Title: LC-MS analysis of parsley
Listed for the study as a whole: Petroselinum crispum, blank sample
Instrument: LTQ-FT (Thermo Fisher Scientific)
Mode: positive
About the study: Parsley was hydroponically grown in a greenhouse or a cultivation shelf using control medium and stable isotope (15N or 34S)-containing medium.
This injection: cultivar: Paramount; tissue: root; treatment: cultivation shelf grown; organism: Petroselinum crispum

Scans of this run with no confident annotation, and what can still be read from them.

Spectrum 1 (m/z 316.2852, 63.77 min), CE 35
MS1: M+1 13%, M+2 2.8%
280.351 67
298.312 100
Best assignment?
Tentative composition C18H38NO3+. Much of the strong signal is not assigned to this ion.

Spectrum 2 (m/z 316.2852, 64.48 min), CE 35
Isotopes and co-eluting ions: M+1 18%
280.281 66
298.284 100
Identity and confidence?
Tentative composition C18H38NO3+. This scan alone may not settle the call. Much of the strong signal is not assigned to this ion.

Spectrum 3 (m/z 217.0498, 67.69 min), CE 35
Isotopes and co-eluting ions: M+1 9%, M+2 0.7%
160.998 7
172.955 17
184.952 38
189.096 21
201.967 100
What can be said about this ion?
Likely iron adduct ion: FeC6H18O3Na+. This scan alone may not settle the call. (p = 0.74)

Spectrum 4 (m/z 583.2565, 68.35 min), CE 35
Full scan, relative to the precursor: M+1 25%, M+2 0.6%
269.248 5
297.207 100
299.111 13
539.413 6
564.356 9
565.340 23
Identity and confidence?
Candidate ion formulas, none certain: C29H43O10S+ (score 0.14, explains 41%).

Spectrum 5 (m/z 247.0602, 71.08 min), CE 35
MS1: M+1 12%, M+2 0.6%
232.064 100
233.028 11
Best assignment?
The ion is C13H11O5+. This scan alone may not settle the call. Much of the strong signal is not assigned to this ion.

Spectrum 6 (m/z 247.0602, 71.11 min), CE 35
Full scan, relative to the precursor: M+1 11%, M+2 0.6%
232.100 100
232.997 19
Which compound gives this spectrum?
The ion is C13H11O5+. This scan alone may not settle the call. Much of the strong signal is not assigned to this ion.

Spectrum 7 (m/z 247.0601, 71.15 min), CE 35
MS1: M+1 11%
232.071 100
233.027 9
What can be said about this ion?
The ion is C13H11O5+. This scan alone may not settle the call. Much of the strong signal is not assigned to this ion.

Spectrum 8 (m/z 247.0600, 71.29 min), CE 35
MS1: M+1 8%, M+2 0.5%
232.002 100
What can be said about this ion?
The ion is C13H11O5+. This scan alone may not settle the call. Much of the strong signal is not assigned to this ion.

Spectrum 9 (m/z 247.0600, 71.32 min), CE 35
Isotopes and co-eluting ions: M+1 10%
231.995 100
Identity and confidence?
The ion is C13H11O5+. This scan alone may not settle the call. Much of the strong signal is not assigned to this ion.

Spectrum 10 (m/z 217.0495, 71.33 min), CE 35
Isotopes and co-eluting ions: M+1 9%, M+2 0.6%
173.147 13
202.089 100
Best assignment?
Tentative composition C12H9O4+. This scan alone may not settle the call. Much of the strong signal is not assigned to this ion.

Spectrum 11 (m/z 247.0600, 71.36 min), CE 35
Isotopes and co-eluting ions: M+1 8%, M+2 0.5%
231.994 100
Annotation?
The ion is C13H11O5+. This scan alone may not settle the call. Much of the strong signal is not assigned to this ion.

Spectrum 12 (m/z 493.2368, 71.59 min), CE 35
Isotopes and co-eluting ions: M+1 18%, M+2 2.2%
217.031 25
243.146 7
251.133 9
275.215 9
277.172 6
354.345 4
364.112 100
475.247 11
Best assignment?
Candidate ion formulas, none certain: C25H37N2O6S+ (score 0.36, explains 62%).

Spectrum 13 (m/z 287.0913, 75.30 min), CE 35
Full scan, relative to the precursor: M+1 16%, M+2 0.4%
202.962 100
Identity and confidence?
Tentative composition C16H15O5+. This scan alone may not settle the call. Much of the strong signal is not assigned to this ion.

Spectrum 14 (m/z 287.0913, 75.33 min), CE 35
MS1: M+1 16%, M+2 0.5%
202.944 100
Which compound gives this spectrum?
Tentative composition C16H15O5+. This scan alone may not settle the call. Much of the strong signal is not assigned to this ion.

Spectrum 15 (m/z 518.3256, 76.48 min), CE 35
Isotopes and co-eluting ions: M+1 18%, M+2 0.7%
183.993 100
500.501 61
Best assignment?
Tentative composition C26H49NO7P+. This scan alone may not settle the call.

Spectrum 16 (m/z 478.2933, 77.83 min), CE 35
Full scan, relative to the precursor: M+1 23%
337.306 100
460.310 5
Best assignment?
Tentative composition C23H45NO7P+. This scan alone may not settle the call.

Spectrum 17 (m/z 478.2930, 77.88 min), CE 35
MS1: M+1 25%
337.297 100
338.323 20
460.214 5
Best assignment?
A weak lead: LPE 18:2, C23H44NO7P, [M+H]+. This scan alone may not settle the call. (p = 0.69)

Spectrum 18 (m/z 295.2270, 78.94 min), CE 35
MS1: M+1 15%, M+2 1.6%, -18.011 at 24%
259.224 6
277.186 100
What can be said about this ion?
Tentative composition C18H31O3+. This scan alone may not settle the call. Much of the strong signal is not assigned to this ion.

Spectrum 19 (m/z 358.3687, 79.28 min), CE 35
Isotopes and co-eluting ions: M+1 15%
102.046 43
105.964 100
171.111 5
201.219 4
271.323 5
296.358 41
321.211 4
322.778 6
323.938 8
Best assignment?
The ion is C22H48NO2+. This scan alone may not settle the call. Much of the strong signal is not assigned to this ion.

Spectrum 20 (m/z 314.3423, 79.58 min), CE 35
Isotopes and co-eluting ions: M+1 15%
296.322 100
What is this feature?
Tentative composition C20H44NO+. This scan alone may not settle the call. Much of the strong signal is not assigned to this ion.

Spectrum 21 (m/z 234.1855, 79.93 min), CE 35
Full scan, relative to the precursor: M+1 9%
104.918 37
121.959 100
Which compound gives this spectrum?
Tentative composition C15H24NO+. This scan alone may not settle the call. Much of the strong signal is not assigned to this ion.

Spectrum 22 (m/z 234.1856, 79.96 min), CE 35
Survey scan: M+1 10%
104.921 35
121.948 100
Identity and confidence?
Tentative composition C15H24NO+. This scan alone may not settle the call. Much of the strong signal is not assigned to this ion.
